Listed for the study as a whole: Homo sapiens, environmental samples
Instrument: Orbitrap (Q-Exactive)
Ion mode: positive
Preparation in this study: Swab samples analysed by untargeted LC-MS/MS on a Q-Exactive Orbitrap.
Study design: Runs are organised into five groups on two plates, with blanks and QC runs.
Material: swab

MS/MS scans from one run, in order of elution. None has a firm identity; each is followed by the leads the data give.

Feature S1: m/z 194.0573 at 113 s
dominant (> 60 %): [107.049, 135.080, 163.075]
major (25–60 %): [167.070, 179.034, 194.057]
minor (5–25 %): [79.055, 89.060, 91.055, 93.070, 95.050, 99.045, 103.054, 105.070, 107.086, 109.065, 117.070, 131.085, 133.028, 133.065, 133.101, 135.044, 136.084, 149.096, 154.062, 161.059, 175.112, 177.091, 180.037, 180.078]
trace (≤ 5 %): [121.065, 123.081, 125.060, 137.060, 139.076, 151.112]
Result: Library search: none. Formula: undetermined. By mass alone: 117.070 C9H9+, 103.054 C8H7+, 99.045 C5H7O2+, 95.050 C6H7O+, 91.055 C7H7+, 89.060 C4H9O2+, 79.055 C6H7+.

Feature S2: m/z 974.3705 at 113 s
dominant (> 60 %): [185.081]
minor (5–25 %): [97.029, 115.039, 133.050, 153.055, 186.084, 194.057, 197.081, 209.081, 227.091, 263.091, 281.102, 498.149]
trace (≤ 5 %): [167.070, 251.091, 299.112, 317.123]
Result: Tentative composition C40H64NO26+.
Peak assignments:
498.149 C36H20NO2+
317.123 C14H21O8+
299.112 C14H19O7+
281.102 C14H17O6+
263.091 C14H15O5+
251.091 C13H15O5+
227.091 C11H15O5+
209.081 C11H13O4+
197.081 C10H13O4+
185.081 C9H13O4+
167.070 C9H11O3+
153.055 C8H9O3+
133.050 C5H9O4+
115.039 C5H7O3+
97.029 C5H5O2+

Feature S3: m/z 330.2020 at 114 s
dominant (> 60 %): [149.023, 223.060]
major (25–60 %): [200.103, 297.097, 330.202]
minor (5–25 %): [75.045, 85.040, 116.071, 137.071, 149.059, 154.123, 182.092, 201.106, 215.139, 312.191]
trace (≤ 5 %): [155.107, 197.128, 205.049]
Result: Tentative composition C15H28N3O5+. This scan alone may not settle the call.
Peak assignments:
330.202 C15H28N3O5+ precursor
312.191 C15H26N3O4+ (H2O lost)
215.139 C10H19N2O3+
200.103 C8H14N3O3+
197.128 C10H17N2O2+
182.092 C8H12N3O2+
155.107 C9H15O2+
154.123 C9H16NO+
149.059 C9H9O2+
149.023 C8H5O3+
137.071 C7H9N2O+
116.071 C5H10NO2+
85.040 C3H5N2O+
75.045 C3H7O2+

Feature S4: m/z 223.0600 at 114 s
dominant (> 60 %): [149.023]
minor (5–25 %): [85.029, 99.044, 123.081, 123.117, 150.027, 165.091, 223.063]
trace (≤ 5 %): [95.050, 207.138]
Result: Ion C11H11O5+, likely [M+H]+ of C11H10O5; structure open.
Ranked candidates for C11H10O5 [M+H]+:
2-(oxiran-2-ylmethoxycarbonyl)benzoic acid, O=C(O)c1ccccc1C(=O)OCC1CO1 0.08
4-hydroxy-4,5-dihydro-3H-2,6-benzodioxonine-1,7-dione, O=C1OCC(O)COC(=O)c2ccccc21 0.06
something else 0.86
Peak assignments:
149.023 C8H5O3+ (C3H6O2 lost)
99.044 C5H7O2+
95.050 C6H7O+
85.029 C4H5O2+

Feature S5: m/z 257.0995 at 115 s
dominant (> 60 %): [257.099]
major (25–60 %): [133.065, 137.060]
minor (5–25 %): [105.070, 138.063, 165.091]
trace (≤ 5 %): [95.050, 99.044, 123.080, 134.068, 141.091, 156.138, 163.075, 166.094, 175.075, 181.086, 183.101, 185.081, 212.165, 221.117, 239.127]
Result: Ion C10H18NaO6+, likely [M+Na]+ of C10H18O6; structure open. Another ion of the same compound would help confirm this.
Peak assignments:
257.099 C10H18NaO6+ precursor
185.081 C9H13O4+ (CH5NaO2 lost)
183.101 C10H15O3+ (H3NaO3 lost)
181.086 C10H13O3+ (H5NaO3 lost)
165.091 C10H13O2+ (H5NaO4 lost)
163.075 C10H11O2+ (H7NaO4 lost)
141.091 C8H13O2+
137.060 C8H9O2+
133.065 C9H9O+
105.070 C8H9+
99.044 C5H7O2+
95.050 C6H7O+

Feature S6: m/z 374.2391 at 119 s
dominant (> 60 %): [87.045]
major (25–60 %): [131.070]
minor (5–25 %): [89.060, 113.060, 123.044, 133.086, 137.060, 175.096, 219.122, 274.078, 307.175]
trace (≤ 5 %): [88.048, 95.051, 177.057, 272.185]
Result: Tentative composition C15H36NO9+.
Ranked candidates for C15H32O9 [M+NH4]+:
COC(O)COCCOCCOCCOCCOCCOCCO 0.41
something else 0.59
Peak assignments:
307.175 C14H27O7+ (CH9NO2 lost)
272.185 C14H26NO4+
175.096 C8H15O4+
137.060 C8H9O2+
133.086 C6H13O3+
131.070 C6H11O3+
123.044 C7H7O2+
113.060 C6H9O2+
89.060 C4H9O2+
87.045 C4H7O2+

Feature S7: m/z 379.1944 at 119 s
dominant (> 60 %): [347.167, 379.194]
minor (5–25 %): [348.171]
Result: Tentative composition C22H24FN4O+.
Peak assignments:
379.194 C22H24FN4O+ precursor
347.167 C21H20FN4+ (CH4O lost)

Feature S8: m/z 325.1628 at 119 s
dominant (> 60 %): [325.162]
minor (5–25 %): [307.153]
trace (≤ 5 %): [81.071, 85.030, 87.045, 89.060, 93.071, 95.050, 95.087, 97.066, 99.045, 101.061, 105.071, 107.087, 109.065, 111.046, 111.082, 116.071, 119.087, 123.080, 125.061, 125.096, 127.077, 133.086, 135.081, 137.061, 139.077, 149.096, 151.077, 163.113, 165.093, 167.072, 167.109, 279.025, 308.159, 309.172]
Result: Tentative composition C15H26NaO6+.
Peak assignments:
325.162 C15H26NaO6+ precursor
307.153 C15H24NaO5+ (H2O lost)
149.096 C10H13O+
133.086 C6H13O3+
109.065 C7H9O+
95.050 C6H7O+
89.060 C4H9O2+
